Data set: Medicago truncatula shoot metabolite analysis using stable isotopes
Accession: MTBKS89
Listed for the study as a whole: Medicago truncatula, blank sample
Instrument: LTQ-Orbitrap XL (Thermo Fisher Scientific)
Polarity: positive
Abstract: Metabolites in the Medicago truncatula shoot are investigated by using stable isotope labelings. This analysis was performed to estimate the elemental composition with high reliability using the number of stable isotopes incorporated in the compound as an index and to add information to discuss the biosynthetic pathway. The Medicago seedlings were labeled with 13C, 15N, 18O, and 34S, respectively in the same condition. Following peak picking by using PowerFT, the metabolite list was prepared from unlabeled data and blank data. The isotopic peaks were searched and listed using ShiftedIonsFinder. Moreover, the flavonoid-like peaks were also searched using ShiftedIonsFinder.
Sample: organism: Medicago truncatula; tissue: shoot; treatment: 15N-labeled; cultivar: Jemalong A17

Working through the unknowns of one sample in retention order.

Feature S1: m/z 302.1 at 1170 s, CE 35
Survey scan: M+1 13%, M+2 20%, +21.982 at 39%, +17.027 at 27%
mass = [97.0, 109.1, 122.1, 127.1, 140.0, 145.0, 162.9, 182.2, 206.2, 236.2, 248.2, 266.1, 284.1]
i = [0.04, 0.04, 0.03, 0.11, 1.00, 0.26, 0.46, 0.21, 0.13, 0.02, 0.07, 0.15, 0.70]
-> Best ion formula, uncertain: C13H20NO7+. This spectrum alone may not be enough to confirm it.

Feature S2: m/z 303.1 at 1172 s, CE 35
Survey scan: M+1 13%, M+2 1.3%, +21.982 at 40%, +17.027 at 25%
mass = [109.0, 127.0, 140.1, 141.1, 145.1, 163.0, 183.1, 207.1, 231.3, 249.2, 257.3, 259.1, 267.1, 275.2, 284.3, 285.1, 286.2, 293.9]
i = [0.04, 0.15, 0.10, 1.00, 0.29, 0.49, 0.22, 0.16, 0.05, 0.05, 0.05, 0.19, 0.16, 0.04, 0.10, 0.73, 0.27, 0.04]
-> Best ion formula, uncertain: C15H20NaO5+. This spectrum alone may not be enough to confirm it.

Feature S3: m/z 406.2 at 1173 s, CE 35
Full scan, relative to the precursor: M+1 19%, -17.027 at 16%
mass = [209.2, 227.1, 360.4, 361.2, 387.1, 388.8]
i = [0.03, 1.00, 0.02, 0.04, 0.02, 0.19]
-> Best ion formula, uncertain: C18H32NO9+. This spectrum alone may not be enough to confirm it.

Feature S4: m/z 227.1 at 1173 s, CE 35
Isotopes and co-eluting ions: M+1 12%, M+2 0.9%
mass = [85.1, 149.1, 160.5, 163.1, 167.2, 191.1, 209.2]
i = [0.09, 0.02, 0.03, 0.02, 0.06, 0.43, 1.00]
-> Best ion formula, uncertain: C12H19O4+. This spectrum alone may not be enough to confirm it.

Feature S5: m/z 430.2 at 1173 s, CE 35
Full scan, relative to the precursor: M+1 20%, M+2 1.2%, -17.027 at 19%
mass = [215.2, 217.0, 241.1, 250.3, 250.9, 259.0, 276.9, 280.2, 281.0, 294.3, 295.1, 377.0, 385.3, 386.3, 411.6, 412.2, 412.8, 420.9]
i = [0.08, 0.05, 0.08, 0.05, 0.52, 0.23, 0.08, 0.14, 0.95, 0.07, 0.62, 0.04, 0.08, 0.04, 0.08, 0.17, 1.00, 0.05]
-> Best ion formula, uncertain: C17H36NO11+. This spectrum alone may not be enough to confirm it.

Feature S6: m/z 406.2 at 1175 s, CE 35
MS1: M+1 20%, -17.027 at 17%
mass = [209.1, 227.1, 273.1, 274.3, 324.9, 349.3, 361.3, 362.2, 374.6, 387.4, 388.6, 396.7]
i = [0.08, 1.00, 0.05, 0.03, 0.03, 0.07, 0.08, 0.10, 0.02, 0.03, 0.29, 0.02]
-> Best ion formula, uncertain: C18H32NO9+. This spectrum alone may not be enough to confirm it.

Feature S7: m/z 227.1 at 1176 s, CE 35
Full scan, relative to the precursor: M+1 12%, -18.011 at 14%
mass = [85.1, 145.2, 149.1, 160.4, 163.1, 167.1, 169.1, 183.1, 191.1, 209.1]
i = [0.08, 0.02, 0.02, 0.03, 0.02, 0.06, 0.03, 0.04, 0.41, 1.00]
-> Best ion formula, uncertain: C12H19O4+. This spectrum alone may not be enough to confirm it.

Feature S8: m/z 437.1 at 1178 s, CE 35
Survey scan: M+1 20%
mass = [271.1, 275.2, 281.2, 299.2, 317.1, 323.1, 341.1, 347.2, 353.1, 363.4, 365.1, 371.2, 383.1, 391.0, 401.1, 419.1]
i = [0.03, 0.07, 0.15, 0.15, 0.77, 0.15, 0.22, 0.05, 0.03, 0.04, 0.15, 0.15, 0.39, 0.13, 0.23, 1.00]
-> Best ion formula, uncertain: C21H25O10+. This spectrum alone may not be enough to confirm it.

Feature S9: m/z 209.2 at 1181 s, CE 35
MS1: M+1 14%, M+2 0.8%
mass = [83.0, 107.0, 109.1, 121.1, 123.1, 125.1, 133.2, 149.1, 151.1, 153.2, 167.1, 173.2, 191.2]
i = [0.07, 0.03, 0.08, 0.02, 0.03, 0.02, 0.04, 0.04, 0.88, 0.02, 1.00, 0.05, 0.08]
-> Best ion formula, uncertain: C13H21O2+. This spectrum alone may not be enough to confirm it.

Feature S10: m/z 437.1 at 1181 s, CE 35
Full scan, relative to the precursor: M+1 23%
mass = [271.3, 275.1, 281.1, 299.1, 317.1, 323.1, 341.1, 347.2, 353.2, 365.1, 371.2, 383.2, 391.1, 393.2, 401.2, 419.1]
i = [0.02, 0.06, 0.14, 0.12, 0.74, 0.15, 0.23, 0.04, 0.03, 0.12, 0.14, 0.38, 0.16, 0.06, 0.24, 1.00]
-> Best ion formula, uncertain: C21H25O10+. This spectrum alone may not be enough to confirm it.

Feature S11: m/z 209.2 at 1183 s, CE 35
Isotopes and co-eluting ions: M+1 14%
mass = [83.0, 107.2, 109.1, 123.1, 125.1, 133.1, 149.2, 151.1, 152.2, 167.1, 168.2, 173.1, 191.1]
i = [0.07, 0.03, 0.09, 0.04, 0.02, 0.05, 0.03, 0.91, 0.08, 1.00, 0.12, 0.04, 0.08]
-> Best ion formula, uncertain: C13H21O2+. This spectrum alone may not be enough to confirm it.

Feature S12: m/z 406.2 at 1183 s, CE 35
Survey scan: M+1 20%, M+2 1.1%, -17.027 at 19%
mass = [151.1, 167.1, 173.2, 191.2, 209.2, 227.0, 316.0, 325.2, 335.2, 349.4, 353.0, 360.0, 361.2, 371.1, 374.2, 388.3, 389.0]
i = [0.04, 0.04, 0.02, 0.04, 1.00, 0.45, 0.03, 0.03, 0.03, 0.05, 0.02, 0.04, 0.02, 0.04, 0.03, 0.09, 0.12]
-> Best ion formula, uncertain: C19H36NO8+. This spectrum alone may not be enough to confirm it.

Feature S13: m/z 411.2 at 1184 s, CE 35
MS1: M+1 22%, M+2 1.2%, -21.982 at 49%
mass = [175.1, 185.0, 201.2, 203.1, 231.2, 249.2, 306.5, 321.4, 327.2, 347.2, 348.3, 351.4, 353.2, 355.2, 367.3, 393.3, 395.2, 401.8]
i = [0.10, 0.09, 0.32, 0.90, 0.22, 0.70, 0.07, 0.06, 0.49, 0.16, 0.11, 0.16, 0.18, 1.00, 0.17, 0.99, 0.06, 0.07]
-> Best ion formula, uncertain: C19H32NaO8+. This spectrum alone may not be enough to confirm it.

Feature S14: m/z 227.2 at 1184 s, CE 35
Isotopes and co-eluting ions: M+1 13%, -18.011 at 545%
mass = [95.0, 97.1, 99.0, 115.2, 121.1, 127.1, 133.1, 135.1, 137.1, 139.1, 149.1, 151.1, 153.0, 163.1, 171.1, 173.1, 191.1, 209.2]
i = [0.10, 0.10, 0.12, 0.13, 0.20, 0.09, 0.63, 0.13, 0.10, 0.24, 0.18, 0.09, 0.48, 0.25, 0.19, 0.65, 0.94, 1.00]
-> Best ion formula, uncertain: C13H23O3+. This spectrum alone may not be enough to confirm it.

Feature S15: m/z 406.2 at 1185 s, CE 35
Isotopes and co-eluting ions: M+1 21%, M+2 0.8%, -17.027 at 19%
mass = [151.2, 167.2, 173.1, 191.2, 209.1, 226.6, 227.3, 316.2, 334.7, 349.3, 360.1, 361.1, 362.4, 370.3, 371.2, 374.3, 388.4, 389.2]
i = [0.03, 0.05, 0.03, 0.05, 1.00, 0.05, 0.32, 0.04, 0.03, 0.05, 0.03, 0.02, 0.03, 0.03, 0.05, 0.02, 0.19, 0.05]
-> Best ion formula, uncertain: C19H36NO8+. This spectrum alone may not be enough to confirm it.

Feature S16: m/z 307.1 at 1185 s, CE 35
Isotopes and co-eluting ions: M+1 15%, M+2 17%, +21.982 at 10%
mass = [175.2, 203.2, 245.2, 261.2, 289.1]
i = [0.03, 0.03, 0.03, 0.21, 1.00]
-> Best ion formula, uncertain: C17H16NaO4+. This spectrum alone may not be enough to confirm it.

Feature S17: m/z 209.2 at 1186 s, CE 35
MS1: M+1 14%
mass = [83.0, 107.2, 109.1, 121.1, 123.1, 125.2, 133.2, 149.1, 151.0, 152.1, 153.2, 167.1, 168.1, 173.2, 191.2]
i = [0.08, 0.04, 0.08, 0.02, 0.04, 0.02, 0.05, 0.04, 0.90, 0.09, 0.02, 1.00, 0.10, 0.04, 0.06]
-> Best ion formula, uncertain: C13H21O2+. This spectrum alone may not be enough to confirm it.

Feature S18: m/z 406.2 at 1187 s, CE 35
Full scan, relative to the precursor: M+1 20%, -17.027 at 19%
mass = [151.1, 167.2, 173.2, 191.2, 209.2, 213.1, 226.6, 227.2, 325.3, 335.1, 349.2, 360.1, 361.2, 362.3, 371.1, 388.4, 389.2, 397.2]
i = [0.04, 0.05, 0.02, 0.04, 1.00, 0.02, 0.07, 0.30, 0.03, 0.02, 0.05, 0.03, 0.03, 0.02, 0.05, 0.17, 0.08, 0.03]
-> Best ion formula, uncertain: C19H36NO8+. This spectrum alone may not be enough to confirm it.

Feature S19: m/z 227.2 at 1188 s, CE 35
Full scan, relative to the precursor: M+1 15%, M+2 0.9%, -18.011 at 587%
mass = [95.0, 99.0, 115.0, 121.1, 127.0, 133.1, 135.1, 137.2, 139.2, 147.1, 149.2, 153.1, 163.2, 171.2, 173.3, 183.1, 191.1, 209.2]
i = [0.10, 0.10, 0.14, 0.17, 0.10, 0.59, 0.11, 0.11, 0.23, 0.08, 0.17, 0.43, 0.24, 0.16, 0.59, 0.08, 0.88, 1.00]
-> Best ion formula, uncertain: C13H23O3+. This spectrum alone may not be enough to confirm it.

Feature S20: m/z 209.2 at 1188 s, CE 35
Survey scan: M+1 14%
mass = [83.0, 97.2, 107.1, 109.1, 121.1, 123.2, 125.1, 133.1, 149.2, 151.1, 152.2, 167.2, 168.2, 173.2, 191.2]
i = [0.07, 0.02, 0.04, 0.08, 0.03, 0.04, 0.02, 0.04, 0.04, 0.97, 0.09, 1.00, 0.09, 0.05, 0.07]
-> Best ion formula, uncertain: C13H21O2+. This spectrum alone may not be enough to confirm it.

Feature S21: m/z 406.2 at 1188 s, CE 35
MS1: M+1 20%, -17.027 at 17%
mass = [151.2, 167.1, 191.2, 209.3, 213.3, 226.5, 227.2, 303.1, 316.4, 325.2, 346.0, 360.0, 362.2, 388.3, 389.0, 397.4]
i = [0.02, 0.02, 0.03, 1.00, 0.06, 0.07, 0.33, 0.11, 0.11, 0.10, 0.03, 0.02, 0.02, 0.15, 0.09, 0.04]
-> Best ion formula, uncertain: C19H36NO8+. This spectrum alone may not be enough to confirm it.

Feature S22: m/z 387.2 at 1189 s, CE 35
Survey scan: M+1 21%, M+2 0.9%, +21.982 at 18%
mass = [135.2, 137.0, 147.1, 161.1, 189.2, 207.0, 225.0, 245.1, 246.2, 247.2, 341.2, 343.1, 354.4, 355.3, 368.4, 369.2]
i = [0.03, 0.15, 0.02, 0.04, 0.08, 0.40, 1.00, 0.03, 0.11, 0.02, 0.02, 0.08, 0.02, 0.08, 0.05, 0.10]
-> Best ion formula, uncertain: C19H31O8+. This spectrum alone may not be enough to confirm it.

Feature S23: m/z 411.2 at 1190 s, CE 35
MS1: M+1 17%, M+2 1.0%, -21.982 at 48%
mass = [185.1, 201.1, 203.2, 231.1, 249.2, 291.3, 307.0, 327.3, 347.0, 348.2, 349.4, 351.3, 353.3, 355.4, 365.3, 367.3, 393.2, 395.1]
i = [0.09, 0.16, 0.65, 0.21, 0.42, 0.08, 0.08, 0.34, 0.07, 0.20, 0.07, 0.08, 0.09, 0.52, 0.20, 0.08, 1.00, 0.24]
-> Best ion formula, uncertain: C19H32NaO8+. This spectrum alone may not be enough to confirm it.

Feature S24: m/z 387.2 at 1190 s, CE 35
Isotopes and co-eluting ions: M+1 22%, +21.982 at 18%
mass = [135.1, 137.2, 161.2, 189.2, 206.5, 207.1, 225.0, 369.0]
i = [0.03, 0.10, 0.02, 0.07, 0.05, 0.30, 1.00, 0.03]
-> Best ion formula, uncertain: C19H31O8+. This spectrum alone may not be enough to confirm it.

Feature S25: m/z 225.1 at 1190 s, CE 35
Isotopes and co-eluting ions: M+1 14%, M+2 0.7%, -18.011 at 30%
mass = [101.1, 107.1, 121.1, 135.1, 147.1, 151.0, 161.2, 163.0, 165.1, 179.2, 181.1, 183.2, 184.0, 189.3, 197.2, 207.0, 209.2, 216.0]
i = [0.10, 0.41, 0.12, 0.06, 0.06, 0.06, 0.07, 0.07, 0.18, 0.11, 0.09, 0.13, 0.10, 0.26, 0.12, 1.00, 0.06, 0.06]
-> Best ion formula, uncertain: C13H21O3+. This spectrum alone may not be enough to confirm it.
